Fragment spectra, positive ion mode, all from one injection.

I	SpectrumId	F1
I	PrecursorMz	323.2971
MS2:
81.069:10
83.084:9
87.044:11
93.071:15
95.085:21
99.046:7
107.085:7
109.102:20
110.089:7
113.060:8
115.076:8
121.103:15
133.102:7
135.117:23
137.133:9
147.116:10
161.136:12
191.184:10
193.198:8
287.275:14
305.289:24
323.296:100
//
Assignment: Best ion formula, uncertain: C21H39O2+. This scan alone may not settle the call. Confidence 0.73. Eluted at 6.6 min.
Peak assignments: 81.069 = C6H9+; 87.044 = C4H7O2+; 93.071 = C7H9+; 95.085 = C7H11+; 107.085 = C8H11+; 109.102 = C8H13+; 113.060 = C6H9O2+; 115.076 = C6H11O2+; 133.102 = C10H13+; 135.117 = C10H15+; 137.133 = C10H17+; 147.116 = C11H15+; 287.275 = C21H35+; 323.296 = precursor

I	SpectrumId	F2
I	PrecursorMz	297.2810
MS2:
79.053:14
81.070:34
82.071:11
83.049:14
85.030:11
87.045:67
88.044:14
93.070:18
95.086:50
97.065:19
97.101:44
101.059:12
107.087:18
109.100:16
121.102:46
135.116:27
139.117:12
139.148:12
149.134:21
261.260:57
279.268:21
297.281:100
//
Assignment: Best ion formula, uncertain: C19H37O2+. Confidence 0.84. Eluted at 6.6 min.
Peak assignments: 81.070 = C6H9+; 83.049 = C5H7O+; 87.045 = C4H7O2+; 93.070 = C7H9+; 95.086 = C7H11+; 97.065 = C6H9O+; 97.101 = C7H13+; 101.059 = C5H9O2+; 107.087 = C8H11+; 121.102 = C9H13+; 135.116 = C10H15+; 139.148 = C10H19+; 261.260 = C19H33+; 279.268 = C19H35O+; 297.281 = precursor

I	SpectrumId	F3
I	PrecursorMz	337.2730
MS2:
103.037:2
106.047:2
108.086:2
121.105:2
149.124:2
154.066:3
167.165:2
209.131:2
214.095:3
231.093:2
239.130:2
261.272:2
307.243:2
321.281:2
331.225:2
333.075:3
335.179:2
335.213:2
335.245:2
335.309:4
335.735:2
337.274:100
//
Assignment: Best ion formula, uncertain: C21H37O3+. This scan alone may not settle the call. Eluted at 6.6 min.

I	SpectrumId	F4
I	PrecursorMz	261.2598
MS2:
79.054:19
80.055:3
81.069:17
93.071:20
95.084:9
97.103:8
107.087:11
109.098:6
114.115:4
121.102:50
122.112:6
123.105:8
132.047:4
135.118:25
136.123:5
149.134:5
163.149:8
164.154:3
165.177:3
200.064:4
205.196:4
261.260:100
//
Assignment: Composition C19H33+; not identified further. This scan alone may not settle the call. Confidence 0.91. Eluted at 6.6 min.
Peak assignments: 79.054 = C6H7+; 81.069 = C6H9+; 93.071 = C7H9+; 121.102 = C9H13+; 163.149 = C12H19+; 205.196 = C15H25+; 261.260 = precursor

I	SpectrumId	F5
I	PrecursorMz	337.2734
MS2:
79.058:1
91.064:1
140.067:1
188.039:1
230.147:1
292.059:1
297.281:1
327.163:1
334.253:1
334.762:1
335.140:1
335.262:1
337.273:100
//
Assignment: Best ion formula, uncertain: C21H37O3+. This scan alone may not settle the call. Eluted at 6.6 min.

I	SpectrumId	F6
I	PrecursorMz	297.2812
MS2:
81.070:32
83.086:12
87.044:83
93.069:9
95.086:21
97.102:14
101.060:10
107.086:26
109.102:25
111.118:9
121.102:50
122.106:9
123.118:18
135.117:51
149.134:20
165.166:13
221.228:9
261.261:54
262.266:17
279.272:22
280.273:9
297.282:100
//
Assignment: Likely formula C19H36O2 ([M+H]+, ion C19H37O2+). Confidence 0.80. Eluted at 6.6 min.
Peak assignments: 81.070 = C6H9+; 83.086 = C6H11+; 87.044 = C4H7O2+; 93.069 = C7H9+; 95.086 = C7H11+; 97.102 = C7H13+; 101.060 = C5H9O2+; 107.086 = C8H11+; 109.102 = C8H13+; 111.118 = C8H15+; 121.102 = C9H13+; 123.118 = C9H15+; 135.117 = C10H15+; 149.134 = C11H17+; 221.228 = C16H29+; 297.282 = precursor

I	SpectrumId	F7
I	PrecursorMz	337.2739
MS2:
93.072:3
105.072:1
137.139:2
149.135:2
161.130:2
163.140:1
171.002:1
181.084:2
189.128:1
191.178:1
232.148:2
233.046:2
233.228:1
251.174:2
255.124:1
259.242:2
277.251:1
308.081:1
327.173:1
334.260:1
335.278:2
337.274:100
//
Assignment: Best ion formula, uncertain: C21H37O3+. Eluted at 6.6 min.

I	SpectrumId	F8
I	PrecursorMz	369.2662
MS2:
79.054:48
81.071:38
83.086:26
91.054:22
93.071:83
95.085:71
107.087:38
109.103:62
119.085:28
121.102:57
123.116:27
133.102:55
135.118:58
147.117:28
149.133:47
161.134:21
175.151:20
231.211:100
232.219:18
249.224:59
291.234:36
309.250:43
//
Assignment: Likely formula C21H36O5 ([M+H]+, ion C21H37O5+). Confidence 0.76. Eluted at 6.7 min.
Candidates for C21H36O5 [M+H]+, with the chance of each: 14% 1,4r-diacetoxy-2r-hydroxy-n-heptadec-16-yne, C#CCCCCCCCCCCCC(CC(O)COC(C)=O)OC(C)=O; 86% other
Peak assignments: 79.054 = C6H7+; 81.071 = C6H9+; 83.086 = C6H11+; 91.054 = C7H7+; 93.071 = C7H9+; 95.085 = C7H11+; 107.087 = C8H11+; 119.085 = C9H11+; 121.102 = C9H13+; 123.116 = C9H15+; 133.102 = C10H13+; 135.118 = C10H15+; 147.117 = C11H15+; 149.133 = C11H17+; 231.211 = C17H27+

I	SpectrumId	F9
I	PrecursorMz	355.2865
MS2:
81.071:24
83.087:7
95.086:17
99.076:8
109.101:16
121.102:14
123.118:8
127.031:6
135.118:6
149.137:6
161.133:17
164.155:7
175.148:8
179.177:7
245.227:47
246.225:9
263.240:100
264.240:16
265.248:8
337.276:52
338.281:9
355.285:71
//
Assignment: Composition C21H39O4+; not identified further. Likely class: Fatty Acyls. Confidence 1.00. Eluted at 6.7 min.
Peak assignments: 81.071 = C6H9+; 83.087 = C6H11+; 95.086 = C7H11+; 109.101 = C8H13+; 121.102 = C9H13+; 123.118 = C9H15+; 135.118 = C10H15+; 161.133 = C12H17+; 175.148 = C13H19+; 245.227 = C18H29+; 337.276 = C21H37O3+; 355.285 = precursor

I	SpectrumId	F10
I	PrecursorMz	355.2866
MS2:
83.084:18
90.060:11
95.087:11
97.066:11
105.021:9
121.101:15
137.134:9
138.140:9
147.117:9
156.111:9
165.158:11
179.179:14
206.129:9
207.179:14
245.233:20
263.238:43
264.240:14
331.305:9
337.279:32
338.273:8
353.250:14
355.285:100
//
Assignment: A weak lead: MG 18:2, C21H38O4, [M+H]+. Eluted at 6.7 min.

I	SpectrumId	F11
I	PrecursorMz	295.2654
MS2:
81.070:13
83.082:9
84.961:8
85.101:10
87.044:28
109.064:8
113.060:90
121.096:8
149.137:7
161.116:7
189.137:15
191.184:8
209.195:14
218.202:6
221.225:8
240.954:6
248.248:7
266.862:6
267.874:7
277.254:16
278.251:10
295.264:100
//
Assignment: Composition C19H35O2+; not identified further. This scan alone may not settle the call. Confidence 0.94. Eluted at 6.7 min.
Candidates for C19H34O2 [M+H]+, with the chance of each: 6% butan-2-yl (2E,4E)-3,7,11-trimethyldodeca-2,4-dienoate, CCC(C)OC(=O)C=C(C)C=CCC(C)CCCC(C)C; 3% 2-methylpropyl (2E,4E)-3,7,11-trimethyldodeca-2,4-dienoate, CC(C=CCC(C)CCCC(C)C)=CC(=O)OCC(C)C; 3% propan-2-yl 3,8,12-trimethyltrideca-2,4-dienoate, CC(C=CCCC(C)CCCC(C)C)=CC(=O)OC(C)C; 88% other
Peak assignments: 81.070 = C6H9+; 85.101 = C6H13+; 87.044 = C4H7O2+; 109.064 = C7H9O+; 113.060 = C6H9O2+; 221.225 = C16H29+; 277.254 = C19H33O+; 295.264 = precursor

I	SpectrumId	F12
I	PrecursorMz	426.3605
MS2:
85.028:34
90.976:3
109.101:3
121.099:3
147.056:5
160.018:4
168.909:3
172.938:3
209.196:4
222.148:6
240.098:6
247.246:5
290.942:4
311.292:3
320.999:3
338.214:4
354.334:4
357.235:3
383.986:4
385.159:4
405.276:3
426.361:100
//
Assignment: Composition C25H48NO4+; not identified further. This scan alone may not settle the call. Eluted at 6.7 min.

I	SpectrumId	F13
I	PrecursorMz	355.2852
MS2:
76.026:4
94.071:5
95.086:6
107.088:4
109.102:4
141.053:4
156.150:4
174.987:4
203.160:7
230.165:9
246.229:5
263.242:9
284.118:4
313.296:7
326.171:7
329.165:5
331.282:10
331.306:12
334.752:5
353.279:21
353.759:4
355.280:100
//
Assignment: Fragments with one fitting formula: 109.102 C8H13+, 95.086 C7H11+. Eluted at 6.7 min.

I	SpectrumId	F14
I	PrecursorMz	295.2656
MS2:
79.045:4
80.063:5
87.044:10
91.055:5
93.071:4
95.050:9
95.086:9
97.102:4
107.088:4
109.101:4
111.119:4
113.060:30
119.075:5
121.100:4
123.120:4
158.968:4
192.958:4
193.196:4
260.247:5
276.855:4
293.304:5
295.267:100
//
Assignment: Candidate ion formulas, none certain: C19H35O2+ (57% of fragment height). Assuming C19H35O2+: fragment formulas: 193.196 C14H25+, 121.100 C9H13+, 113.060 C6H9O2+, 109.101 C8H13+, 97.102 C7H13+, 95.086 C7H11+, 95.050 C6H7O+, 93.071 C7H9+, 91.055 C7H7+, 87.044 C4H7O2+. Eluted at 6.8 min.

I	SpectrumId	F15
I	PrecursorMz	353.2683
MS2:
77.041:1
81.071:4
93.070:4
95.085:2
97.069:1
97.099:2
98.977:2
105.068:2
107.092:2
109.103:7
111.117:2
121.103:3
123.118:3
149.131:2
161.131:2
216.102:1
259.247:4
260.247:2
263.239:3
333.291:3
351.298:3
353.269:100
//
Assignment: Best ion formula, uncertain: C21H37O4+. This scan alone may not settle the call. Eluted at 6.8 min.

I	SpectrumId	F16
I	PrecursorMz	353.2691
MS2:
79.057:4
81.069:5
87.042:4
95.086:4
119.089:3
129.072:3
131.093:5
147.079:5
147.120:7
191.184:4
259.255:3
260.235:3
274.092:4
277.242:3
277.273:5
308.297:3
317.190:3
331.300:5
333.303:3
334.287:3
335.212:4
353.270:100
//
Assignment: Composition C21H37O4+; not identified further. This scan alone may not settle the call. Eluted at 6.8 min.

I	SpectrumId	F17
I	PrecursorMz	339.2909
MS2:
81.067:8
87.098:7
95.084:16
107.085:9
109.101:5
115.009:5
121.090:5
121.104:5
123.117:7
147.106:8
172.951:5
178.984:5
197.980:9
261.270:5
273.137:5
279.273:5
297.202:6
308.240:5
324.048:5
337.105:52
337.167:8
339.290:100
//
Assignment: Best ion formula, uncertain: C21H39O3+. This scan alone may not settle the call. Eluted at 6.8 min.

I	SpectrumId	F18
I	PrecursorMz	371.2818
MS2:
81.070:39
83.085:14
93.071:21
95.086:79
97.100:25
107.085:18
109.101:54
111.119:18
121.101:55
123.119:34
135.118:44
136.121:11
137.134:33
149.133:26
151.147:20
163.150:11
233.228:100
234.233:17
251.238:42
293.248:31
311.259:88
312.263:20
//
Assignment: Likely formula C21H38O5 ([M+H]+, ion C21H39O5+). Confidence 0.84. Eluted at 6.9 min.
Peak assignments: 81.070 = C6H9+; 83.085 = C6H11+; 93.071 = C7H9+; 95.086 = C7H11+; 97.100 = C7H13+; 107.085 = C8H11+; 109.101 = C8H13+; 121.101 = C9H13+; 135.118 = C10H15+; 137.134 = C10H17+; 149.133 = C11H17+; 233.228 = C17H29+; 251.238 = C17H31O+; 293.248 = C19H33O2+; 311.259 = C19H35O3+

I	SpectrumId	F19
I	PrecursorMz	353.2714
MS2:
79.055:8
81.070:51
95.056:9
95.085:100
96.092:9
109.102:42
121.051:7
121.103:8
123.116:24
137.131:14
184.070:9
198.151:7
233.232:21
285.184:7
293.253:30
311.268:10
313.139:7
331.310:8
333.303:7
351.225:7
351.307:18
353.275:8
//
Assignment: Best ion formula, uncertain: C21H37O4+. This scan alone may not settle the call. Confidence 0.75. Eluted at 6.9 min.
Peak assignments: 79.055 = C6H7+; 81.070 = C6H9+; 95.085 = C7H11+; 109.102 = C8H13+; 121.051 = C4H9O4+; 123.116 = C9H15+

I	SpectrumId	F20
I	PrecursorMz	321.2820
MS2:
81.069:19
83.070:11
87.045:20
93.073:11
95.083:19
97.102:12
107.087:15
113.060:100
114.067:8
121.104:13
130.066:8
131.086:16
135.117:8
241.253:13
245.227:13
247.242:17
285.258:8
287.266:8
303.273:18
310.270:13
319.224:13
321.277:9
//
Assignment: Precursor loses H2O to 303.273. Fragments with one fitting formula: 97.102 C7H13+, 87.045 C4H7O2+. Eluted at 6.9 min.

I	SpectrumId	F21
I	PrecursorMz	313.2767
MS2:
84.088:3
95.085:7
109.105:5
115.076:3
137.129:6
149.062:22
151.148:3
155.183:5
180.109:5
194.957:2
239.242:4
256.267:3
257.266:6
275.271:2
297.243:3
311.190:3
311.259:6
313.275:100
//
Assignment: Best ion formula, uncertain: C19H37O3+. This scan alone may not settle the call. Eluted at 7.0 min.

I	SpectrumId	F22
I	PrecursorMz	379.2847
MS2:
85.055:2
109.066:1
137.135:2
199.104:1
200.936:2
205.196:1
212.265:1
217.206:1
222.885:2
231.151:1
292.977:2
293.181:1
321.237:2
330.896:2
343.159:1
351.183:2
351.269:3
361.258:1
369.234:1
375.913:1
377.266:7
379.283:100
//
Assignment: Best ion formula, uncertain: C23H39O4+. This scan alone may not settle the call. Eluted at 7.0 min.

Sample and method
Sample origin: Homo sapiens
MS platform: impact
Time: day 0
Method: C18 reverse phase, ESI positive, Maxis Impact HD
Clinical group: healthy
Extract: ethanol-water (9:1)
Material: feces
Project: Malawi Legume Study
Keywords: Stool, metabolomics
